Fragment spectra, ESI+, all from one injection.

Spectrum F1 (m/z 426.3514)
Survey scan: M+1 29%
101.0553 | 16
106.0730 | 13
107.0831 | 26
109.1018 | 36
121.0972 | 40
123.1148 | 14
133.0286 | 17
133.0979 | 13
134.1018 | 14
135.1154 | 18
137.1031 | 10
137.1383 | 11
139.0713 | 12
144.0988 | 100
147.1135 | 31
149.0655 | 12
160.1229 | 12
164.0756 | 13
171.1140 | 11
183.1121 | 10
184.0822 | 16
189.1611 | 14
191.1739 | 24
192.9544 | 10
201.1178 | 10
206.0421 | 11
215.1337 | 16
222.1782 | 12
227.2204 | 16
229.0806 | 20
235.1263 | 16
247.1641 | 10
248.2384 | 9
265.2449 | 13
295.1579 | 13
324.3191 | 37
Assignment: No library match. Formula: undetermined. By mass alone: 135.1154 C10H15+. Retention 9.4 min. CE 32.

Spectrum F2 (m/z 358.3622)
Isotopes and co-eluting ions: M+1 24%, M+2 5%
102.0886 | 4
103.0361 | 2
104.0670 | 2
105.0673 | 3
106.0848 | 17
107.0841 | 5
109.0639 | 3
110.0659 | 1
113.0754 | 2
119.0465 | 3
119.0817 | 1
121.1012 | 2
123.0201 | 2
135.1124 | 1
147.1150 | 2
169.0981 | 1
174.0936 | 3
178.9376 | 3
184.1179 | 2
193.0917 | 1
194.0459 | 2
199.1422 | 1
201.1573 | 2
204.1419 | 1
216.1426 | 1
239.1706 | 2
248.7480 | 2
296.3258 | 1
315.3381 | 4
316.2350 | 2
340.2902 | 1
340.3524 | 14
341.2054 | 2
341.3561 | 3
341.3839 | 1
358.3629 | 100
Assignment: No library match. Formula: undetermined. Precursor loses H2O to 340.3524. By mass alone: 147.1150 C11H15+, 107.0841 C8H11+, 106.0848 C4H12NO2+. Retention 9.5 min. CE 26.2.

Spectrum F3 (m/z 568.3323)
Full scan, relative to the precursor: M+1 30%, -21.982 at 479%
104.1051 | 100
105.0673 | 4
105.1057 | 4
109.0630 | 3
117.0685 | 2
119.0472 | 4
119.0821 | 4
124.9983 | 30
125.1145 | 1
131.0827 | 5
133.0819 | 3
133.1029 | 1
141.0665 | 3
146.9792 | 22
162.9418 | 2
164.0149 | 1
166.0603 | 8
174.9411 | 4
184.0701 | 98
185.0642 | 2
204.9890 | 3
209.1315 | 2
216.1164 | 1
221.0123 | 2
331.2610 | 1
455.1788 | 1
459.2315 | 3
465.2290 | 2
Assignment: Ion formula C30H51NO7P+; adduct and structure open. A better scan would help confirm this. Retention 9.4 min. CE 43.

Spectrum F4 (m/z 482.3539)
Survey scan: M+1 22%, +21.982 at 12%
104.1056 | 100 = C5H14NO+
105.1076 | 8
106.1052 | 2
111.1133 | 1
124.9974 | 43
126.0006 | 2
147.1195 | 1
149.1288 | 1
166.0594 | 13
180.9888 | 1
181.0234 | 8
184.0700 | 40
185.0737 | 1
240.0949 | 3
305.2278 | 4
319.1802 | 1
337.2673 | 1
339.2781 | 1
341.3002 | 1
463.1655 | 2
Assignment: A weak lead: LPC O-16:0, C24H52NO6P, [M+H]+. A better scan would help confirm this. Retention 9.5 min. CE 36.

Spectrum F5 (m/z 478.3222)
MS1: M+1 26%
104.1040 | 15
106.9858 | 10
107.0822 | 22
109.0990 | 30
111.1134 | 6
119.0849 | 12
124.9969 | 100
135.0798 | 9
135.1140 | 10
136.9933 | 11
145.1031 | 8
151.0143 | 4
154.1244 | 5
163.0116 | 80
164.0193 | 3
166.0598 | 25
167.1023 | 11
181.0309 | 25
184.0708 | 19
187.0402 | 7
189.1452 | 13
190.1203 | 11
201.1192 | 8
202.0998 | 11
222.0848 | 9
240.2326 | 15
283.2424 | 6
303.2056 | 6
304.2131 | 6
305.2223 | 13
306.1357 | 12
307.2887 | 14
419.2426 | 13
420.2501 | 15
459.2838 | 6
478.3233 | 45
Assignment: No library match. Formula: undetermined. By mass alone: 135.0798 C9H11O+, 119.0849 C9H11+. Retention 9.3 min. CE 35.8.

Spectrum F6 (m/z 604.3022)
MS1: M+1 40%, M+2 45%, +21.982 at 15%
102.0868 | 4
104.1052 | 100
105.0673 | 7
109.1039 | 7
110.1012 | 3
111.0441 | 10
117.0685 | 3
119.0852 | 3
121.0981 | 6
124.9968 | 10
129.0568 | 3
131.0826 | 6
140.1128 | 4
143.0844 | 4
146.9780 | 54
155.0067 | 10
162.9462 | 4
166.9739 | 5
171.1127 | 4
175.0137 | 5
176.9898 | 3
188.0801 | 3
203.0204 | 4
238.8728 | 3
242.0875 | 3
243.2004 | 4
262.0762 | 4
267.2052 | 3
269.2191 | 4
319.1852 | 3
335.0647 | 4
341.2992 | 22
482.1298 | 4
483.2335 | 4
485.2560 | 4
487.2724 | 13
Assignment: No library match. Formula: undetermined. By mass alone: 111.0441 C6H7O2+, 104.1052 C5H14NO+. Often a marker: 104.1052 (choline); isomers are possible. Retention 9.6 min. CE 46.

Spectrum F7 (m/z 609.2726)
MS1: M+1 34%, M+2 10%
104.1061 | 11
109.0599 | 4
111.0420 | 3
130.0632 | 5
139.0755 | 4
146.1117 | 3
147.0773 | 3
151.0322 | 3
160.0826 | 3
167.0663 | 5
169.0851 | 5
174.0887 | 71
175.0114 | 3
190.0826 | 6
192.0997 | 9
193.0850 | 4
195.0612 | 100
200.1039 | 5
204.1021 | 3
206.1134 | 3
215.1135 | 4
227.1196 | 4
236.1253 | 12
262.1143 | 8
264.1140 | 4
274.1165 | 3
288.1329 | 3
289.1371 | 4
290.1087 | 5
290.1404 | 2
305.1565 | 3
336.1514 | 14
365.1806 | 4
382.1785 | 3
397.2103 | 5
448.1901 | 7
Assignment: Ion formula C33H41N2O9+; adduct and structure open. Retention 9.3 min. CE 46.

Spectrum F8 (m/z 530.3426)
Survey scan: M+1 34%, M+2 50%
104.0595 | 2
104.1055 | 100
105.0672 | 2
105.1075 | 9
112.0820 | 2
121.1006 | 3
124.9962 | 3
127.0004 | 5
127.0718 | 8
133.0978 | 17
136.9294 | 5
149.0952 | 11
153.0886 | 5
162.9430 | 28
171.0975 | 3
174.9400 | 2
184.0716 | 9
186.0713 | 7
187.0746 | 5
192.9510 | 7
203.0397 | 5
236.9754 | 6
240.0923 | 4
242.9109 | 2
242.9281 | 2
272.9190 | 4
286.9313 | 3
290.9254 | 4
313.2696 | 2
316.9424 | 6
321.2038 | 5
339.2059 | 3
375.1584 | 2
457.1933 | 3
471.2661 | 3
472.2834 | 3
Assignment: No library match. Formula: undetermined. By mass alone: 149.0952 C10H13O+, 104.1055 C5H14NO+. Often a marker: 104.1055 (choline); isomers are possible. Retention 9.4 min. CE 40.

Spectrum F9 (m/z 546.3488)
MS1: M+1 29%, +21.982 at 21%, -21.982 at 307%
104.0809 | 1
104.1058 | 100 = C5H14NO+
105.1105 | 2
111.0804 | 1
124.9972 | 23
146.9794 | 11
163.0118 | 2
166.0614 | 6
173.1518 | 1
184.0705 | 85 = C9H12O4+•
184.1213 | 1
185.0727 | 2
197.1840 | 1
285.9982 | 1
339.2881 | 2
341.3008 | 1
485.2592 | 2
487.2744 | 2
Assignment: Best ion formula, uncertain: C26H54NNaO7P+. Retention 9.4 min. CE 41.

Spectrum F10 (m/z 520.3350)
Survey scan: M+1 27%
104.1051 | 94 = C5H14NO+
105.1069 | 5
121.0967 | 1
124.9983 | 15 = C2H6O4P+
134.1021 | 1
146.9823 | 5 = C4H4O4P+
166.0585 | 2
183.9240 | 2
184.0705 | 100 = C9H12O4+•
185.0766 | 4
238.8134 | 2
313.2693 | 5 = C19H37O3+
459.2372 | 5
460.2695 | 1
Assignment: C26H51NO7P+; most likely C26H50NO7P as [M+H]+. No structure assigned. A better scan would help confirm this. Retention 9.5 min. CE 39.

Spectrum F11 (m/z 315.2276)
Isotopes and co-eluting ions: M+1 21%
105.0674 | 3
107.0868 | 2
109.0633 | 100 = C7H9O+
110.0660 | 8
121.0632 | 1
121.0971 | 3
123.0782 | 13
133.0976 | 4
135.1135 | 6
145.0964 | 3
147.1115 | 3
149.1290 | 4
157.0986 | 3
159.1147 | 4
163.0941 | 2
171.1149 | 1
173.1271 | 4
175.1430 | 3
177.1256 | 1
185.1263 | 2
187.1069 | 1
191.1399 | 2
193.1530 | 2
201.1596 | 2
213.1560 | 1
216.1769 | 1
219.1724 | 1
223.1491 | 2
229.1553 | 3
239.1756 | 1
253.1905 | 2
255.2090 | 2
273.2161 | 2
279.2057 | 6
297.2174 | 3
315.2280 | 11 = precursor
Assignment: [M+H]+ of C21H30O2; a weak lead is progesterone, CC(=O)C1CCC2C3CCC4=CC(=O)CCC4(C)C3CCC12C or something close to it. A better scan would help confirm this. Retention 9.6 min. CE 23.
Possible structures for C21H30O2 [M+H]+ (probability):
  progesterone, CC(=O)C1CCC2C3CCC4=CC(=O)CCC4(C)C3CCC12C, p=0.43
  CC(=O)C1CCC2C1CCC1(C)C2CCC2=CC(=O)CCC21C, p=0.12
  C=C1CCC(O)CC1=CC=C1CCCC2(C)C(C(C)=O)CCC12, p=0.08
  CC(C)C12CCC3C(CCC4=CC(=O)CCC43C)C1CCC2=O, p=0.04
  CC(=O)C1CCC2C3CCC4=CCC(=O)CC4(C)C3CCC12C, p=0.03
  something else, p=0.30

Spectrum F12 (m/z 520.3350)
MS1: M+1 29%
104.1054 | 96 = C5H14NO+
105.1105 | 4
107.0831 | 2
124.9978 | 18 = C2H6O4P+
146.9789 | 5
163.0128 | 2
166.0599 | 8
184.0712 | 100 = C5H15NO4P+
184.1226 | 1
185.0722 | 6
313.2715 | 2
337.2656 | 2
459.2366 | 3
Assignment: C26H51NO7P+; most likely C26H50NO7P as [M+H]+. No structure assigned. Retention 9.7 min. CE 39.

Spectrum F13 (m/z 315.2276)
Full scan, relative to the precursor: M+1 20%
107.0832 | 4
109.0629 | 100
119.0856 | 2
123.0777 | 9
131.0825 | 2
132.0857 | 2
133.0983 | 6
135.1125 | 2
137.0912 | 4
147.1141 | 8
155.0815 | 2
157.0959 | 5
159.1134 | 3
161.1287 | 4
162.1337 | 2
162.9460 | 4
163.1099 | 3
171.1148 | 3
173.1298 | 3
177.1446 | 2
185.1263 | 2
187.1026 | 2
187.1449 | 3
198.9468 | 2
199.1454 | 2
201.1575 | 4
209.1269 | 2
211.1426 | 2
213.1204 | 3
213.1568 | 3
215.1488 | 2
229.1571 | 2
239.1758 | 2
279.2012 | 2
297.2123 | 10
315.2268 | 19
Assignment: Ion formula C21H31O2+; adduct and structure open. A better scan would help confirm this. Some main peaks are unassigned, so the spectrum may be mixed. Retention 9.4 min. CE 23.

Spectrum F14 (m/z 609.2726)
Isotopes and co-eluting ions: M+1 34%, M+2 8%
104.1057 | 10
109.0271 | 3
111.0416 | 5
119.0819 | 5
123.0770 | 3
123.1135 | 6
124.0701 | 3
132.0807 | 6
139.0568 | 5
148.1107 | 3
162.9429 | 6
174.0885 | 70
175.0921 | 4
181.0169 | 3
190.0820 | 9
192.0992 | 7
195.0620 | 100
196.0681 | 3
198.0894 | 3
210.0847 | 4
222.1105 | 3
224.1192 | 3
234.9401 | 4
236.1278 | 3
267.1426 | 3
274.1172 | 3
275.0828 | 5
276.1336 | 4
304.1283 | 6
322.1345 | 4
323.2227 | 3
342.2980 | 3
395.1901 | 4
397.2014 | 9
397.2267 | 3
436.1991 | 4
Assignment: Ion formula C33H41N2O9+; adduct and structure open. A better scan would help confirm this. Retention 9.4 min. CE 46.

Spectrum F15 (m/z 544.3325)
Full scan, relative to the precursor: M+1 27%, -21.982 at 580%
104.1057 | 100 = C5H14NO+
105.0673 | 1
105.1045 | 3
121.0971 | 4
124.9961 | 29
129.1075 | 1
133.0998 | 2
146.9799 | 31 = C2H5NaO4P+
157.1019 | 1
163.0040 | 1
166.0604 | 13
167.1384 | 2
184.0699 | 89
185.0740 | 3
187.1452 | 2
208.0014 | 2
226.9211 | 3
258.1015 | 3
290.9271 | 1
323.2229 | 1
339.2804 | 1
340.2845 | 2
441.2247 | 4
483.2405 | 1
484.2456 | 2
485.1870 | 2
485.2654 | 4
485.3076 | 2
533.1193 | 3
Assignment: Probably LPC 18:1, C26H52NO7P, as [M+Na]+. This ion alone may not settle the call. Retention 9.4 min. CE 41.

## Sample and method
Species: Homo sapiens
Acquired on: Agilent 6550 QTOF
Method: RPLC positive mode
Clinical group: unexplained infertility
Material: follicular fluid
Sample: fertility status: UI; sample source: Follicular fluid
Data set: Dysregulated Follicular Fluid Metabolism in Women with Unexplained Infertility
